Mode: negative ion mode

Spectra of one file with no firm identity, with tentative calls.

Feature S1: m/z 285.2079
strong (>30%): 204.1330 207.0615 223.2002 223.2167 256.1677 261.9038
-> Tentative composition C16H29O4-. Much of the strong signal is not assigned to this ion.

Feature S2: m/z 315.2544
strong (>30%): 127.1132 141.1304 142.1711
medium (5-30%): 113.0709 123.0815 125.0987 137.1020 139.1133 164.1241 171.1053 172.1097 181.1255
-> Ion formula C18H35O4-; adduct and structure open. Much of the strong signal is not assigned to this ion.

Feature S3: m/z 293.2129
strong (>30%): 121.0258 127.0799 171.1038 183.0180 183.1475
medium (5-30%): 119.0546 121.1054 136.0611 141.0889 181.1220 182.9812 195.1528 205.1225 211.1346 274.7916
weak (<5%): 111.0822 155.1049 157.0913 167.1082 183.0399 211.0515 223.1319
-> C18H29O3-; most likely C18H30O3 as [M-H]-. No structure assigned. Much of the strong signal is not assigned to this ion.

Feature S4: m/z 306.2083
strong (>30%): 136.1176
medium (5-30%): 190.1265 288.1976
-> Ion formula C18H28NO3-; adduct and structure open. Much of the strong signal is not assigned to this ion.

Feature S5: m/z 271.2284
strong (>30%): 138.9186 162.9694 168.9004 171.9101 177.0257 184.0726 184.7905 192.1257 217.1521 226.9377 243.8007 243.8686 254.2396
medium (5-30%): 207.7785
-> Tentative composition C16H31O3-. Much of the strong signal is not assigned to this ion.

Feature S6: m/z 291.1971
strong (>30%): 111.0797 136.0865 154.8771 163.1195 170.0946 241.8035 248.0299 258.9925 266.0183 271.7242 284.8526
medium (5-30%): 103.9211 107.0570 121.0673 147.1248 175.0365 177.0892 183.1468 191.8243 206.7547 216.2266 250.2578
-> Fragments with one fitting formula: 147.1248 C5H15N4O-. No confident formula. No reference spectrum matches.

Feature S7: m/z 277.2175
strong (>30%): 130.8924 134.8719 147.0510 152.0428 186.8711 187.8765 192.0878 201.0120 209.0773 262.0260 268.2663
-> Tentative composition C18H29O2-. Much of the strong signal is not assigned to this ion.

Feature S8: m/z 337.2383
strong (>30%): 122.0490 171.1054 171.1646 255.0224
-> Tentative composition C20H33O4-. Much of the strong signal is not assigned to this ion.

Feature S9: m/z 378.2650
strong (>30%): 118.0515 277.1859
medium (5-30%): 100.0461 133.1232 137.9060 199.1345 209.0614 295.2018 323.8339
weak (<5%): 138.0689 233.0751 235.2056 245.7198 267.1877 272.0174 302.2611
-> Fragments with one fitting formula: 133.1232 C7H17O2-, 118.0515 C4H8NO3-. No confident formula. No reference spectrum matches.

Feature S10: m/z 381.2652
strong (>30%): 277.1826 [C17H25O3-]
medium (5-30%): 151.0817
weak (<5%): 116.9293 138.0664 199.1396 235.2148 295.1975
-> Tentative composition C22H37O5-. Confidence 0.87.

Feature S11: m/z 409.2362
strong (>30%): 152.9962 [C3H6O5P-]
medium (5-30%): 150.9798 [C3H4O5P-] 255.2374
-> Likely the lipid LPA 16:0 (C19H39O7P, [M-H]-). Confidence 0.80.

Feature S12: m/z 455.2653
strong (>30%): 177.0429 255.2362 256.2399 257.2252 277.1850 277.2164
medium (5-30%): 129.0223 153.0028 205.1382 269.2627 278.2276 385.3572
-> Tentative composition C24H39O8-.

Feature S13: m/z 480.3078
strong (>30%): 152.9966 255.2329 [C16H31O2-]
medium (5-30%): 171.0071
-> Tentatively P-Ara-C, CCCCCCCCCCCCCCCC(=O)OCC1OC(n2ccc(N)nc2=O)C(O)C1O or a related isomer (C25H43N3O6, [M-H]-). Confidence 0.60.
Structure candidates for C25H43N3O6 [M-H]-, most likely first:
P-Ara-C, CCCCCCCCCCCCCCCC(=O)OCC1OC(n2ccc(N)nc2=O)C(O)C1O, p=60%
not listed, p=40%

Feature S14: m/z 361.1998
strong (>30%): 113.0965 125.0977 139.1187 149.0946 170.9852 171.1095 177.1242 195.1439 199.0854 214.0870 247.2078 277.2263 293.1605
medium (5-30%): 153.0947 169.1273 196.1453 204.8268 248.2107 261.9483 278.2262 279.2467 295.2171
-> Fragments with one fitting formula: 125.0977 C8H13O-. No confident formula. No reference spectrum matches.

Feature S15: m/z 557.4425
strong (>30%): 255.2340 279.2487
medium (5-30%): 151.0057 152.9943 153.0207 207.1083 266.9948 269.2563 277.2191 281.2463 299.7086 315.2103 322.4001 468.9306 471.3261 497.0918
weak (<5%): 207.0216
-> Tentative composition C32H61O7-.

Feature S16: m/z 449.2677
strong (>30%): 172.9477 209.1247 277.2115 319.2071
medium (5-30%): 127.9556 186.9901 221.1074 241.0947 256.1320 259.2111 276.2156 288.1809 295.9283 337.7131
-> Tentative composition C24H37N2O6-.

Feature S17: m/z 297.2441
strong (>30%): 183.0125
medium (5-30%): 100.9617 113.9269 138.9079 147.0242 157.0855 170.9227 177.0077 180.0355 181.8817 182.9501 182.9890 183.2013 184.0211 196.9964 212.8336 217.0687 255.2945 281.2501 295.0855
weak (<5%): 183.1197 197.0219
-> Tentative composition C18H33O3-. Much of the strong signal is not assigned to this ion.

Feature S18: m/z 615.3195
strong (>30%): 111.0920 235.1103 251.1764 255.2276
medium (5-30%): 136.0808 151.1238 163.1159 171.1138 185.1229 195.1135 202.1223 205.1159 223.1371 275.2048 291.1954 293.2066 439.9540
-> Fragments with one fitting formula: 151.1238 C9H15N2-, 111.0920 C6H11N2-. No confident formula. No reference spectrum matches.

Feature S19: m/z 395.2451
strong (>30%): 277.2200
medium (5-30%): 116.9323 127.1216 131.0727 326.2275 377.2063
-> Tentative composition C22H35O6-.

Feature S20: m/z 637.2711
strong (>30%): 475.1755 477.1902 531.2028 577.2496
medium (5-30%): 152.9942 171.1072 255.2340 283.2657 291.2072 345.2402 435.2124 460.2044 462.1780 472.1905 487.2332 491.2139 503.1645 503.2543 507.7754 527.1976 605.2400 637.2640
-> Precursor loses C2H4O2 to 577.2496, C6H10O4 to 491.2139. No confident formula. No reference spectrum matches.

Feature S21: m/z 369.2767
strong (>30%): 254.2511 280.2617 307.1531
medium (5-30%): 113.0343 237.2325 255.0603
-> Tentative composition C20H37N2O4-.

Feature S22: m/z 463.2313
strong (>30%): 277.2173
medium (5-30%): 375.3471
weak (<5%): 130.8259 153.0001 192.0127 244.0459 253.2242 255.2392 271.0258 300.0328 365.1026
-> No confident formula. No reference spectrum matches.
